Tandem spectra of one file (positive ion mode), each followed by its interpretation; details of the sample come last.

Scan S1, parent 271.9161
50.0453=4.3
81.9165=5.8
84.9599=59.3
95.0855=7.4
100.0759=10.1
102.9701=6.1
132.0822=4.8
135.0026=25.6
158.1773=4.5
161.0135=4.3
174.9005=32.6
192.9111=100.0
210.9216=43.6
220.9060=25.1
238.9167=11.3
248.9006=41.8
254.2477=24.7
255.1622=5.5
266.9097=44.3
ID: Reads as inorganic or metal-containing ion. Confidence 0.80. RT 5.3 min.

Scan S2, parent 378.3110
81.0700=7.9 = C6H9+
82.0654=13.0 = C5H8N+
93.0697=3.5
95.0605=6.8 = C5H7N2+
95.0853=3.6 = C7H11+
262.2525=89.9 = C18H32N+
263.2555=11.2
305.2949=46.0 = C20H37N2+ loss of C2H3NO2
317.2944=3.1
332.3063=50.8 = C21H38N3+ loss of CH2O2
334.3215=9.7 = C21H40N3+ loss of CO2
378.3114=100.0 = precursor
ID: Ion C22H40N3O2+, likely [M+H]+ of C22H39N3O2; structure open. A better scan would help confirm this. Confidence 0.73. RT 5.3 min.

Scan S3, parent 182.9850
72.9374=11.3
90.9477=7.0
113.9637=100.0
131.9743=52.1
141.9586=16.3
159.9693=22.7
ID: Reads as inorganic or metal-containing ion. Confidence 0.80. RT 5.2 min.

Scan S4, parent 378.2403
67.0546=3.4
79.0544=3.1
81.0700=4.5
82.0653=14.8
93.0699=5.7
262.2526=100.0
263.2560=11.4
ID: Ion formula C18H37NO5P+; adduct and structure open. RT 5.2 min.

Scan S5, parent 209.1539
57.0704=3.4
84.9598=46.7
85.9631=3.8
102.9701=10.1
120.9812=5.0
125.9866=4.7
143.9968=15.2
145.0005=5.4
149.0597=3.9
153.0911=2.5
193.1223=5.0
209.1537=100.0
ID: Tentative composition C13H21O2+. This ion alone may not settle the call. RT 5.1 min.

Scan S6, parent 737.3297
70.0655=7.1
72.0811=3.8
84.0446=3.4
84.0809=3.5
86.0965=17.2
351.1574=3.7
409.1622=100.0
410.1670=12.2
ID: Small ions: 86.0965 C5H12N+, 70.0655 C4H8N+. RT 5.2 min.

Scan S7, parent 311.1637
105.0699=12.4 = C8H9+
119.0492=100.0 = C8H7O+
120.0524=4.9
131.0855=35.2 = C10H11+
142.0778=11.4 = C11H10+•
157.1013=46.4 = C12H13+
175.1116=6.1 = C12H15O+
209.1172=7.8 = C12H17O3+
237.1118=6.0
ID: Tentative composition C20H23O3+. A better scan would help confirm this. Confidence 0.80. RT 5.2 min.

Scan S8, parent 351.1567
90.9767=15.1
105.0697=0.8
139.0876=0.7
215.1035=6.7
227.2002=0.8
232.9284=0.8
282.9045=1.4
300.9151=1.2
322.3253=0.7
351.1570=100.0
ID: Tentative composition C20H24NaO4+. A better scan would help confirm this. RT 5.2 min.

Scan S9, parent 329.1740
90.9767=5.2
105.0699=4.0 = C8H9+
119.0492=100.0 = C8H7O+
131.0855=10.7 = C10H11+
142.0778=5.4
157.1014=20.3 = C12H13+
175.1124=4.2 = C12H15O+
ID: Tentative composition C20H25O4+. Confidence 0.76. RT 5.2 min.

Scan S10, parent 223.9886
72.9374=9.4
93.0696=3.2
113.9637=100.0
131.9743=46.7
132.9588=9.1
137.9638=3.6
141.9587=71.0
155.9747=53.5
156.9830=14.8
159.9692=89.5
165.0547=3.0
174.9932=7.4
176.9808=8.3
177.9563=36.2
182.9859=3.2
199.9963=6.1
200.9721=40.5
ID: Reads as inorganic or metal-containing ion. Confidence 0.80. RT 5.1 min.

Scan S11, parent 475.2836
69.0703=3.6
72.0811=7.1 = C4H10N+
81.0700=5.3 = C6H9+
86.0600=26.5 = C4H8NO+
89.1072=11.4 = C4H13N2+
95.0855=21.7 = C7H11+
105.0699=5.2 = C8H9+
115.0866=18.0 = C5H11N2O+
135.0029=3.4
145.0314=3.5
161.1337=4.5
169.1046=14.8 = C10H17S+
179.1429=15.1 = C12H19O+
229.1263=7.2 = C12H21O2S+
250.1797=29.8 = C15H24NO2+
257.1573=19.1 = C14H25O2S+
327.2112=6.1 = C17H31N2O2S+
345.2208=100.0 = C17H33N2O3S+
346.2238=7.0
415.6838=3.5
457.2718=37.3 = C23H41N2O5S+ loss of H2O
458.2704=3.9
ID: Ion C23H43N2O6S+, likely [M+H]+ of C23H42N2O6S; structure open. Confidence 0.85. RT 5.2 min.

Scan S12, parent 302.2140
67.0546=18.7 = C5H7+
69.0702=18.5 = C5H9+
81.0700=40.5 = C6H9+
83.0856=16.6 = C6H11+
93.0699=9.7 = C7H9+
95.0855=49.2 = C7H11+
97.1012=13.9 = C7H13+
107.0854=10.9 = C8H11+
109.1012=47.8 = C8H13+
119.0855=15.8 = C9H11+
121.1012=7.3 = C9H13+
123.1168=14.5 = C9H15+
133.1012=22.7 = C10H13+
137.0961=9.0 = C9H13O+
147.1169=13.2 = C11H15+
149.1322=7.0 = C11H17+
151.1118=7.4 = C10H15O+
163.1481=10.8 = C12H19+
165.1638=100.0 = C12H21+
189.1637=75.5 = C14H21+
207.1744=41.2 = C14H23O+ loss of C2H9NOS
285.1881=18.2 = C16H29O2S+ loss of NH3
ID: Tentative composition C16H32NO2S+. Confidence 0.81. RT 5.2 min.

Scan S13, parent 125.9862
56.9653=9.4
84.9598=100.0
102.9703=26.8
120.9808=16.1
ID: Probably not a sample metabolite as such: calcium adduct ion, CaC3H4NO2+. Confidence 0.65. RT 5.1 min.

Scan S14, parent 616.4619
57.0341=7.4 = C3H5O+
59.0496=100.0 = C3H7O+
115.0756=3.0
117.0911=35.2 = C6H13O2+
175.1330=15.2 = C9H19O3+
ID: Tentatively PPG (10), CC(O)COC(C)COC(C)COC(C)COC(C)COC(C)COC(C)COC(C)COC(C)COC(C)CO (C30H62O11, [M+NH4]+). Class: Organooxygen compounds. Confidence 0.68. RT 5.3 min.
Candidates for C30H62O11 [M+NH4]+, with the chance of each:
- PPG (10), CC(O)COC(C)COC(C)COC(C)COC(C)COC(C)COC(C)COC(C)COC(C)COC(C)CO, p=0.68
- CC(O)COC(C)COC(C)COC(C)COC(C)COCC(C)OCC(C)OCC(C)OCC(C)OCC(C)O, p=0.06
- not listed, p=0.26

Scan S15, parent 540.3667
60.0813=4.6 = C3H10N+
86.0965=17.5 = C5H12N+
104.1070=84.8 = C5H14NO+
124.9998=5.8 = C2H6O4P+
184.0734=100.0 = C5H15NO4P+
522.3566=5.3 = C26H53NO7P+ loss of H2O
540.3654=14.5 = precursor
ID: Ion C26H55NO8P+, likely [M+H]+ of C26H54NO8P; structure open. Class: Glycerophospholipids. Confidence 0.94. RT 5.3 min.
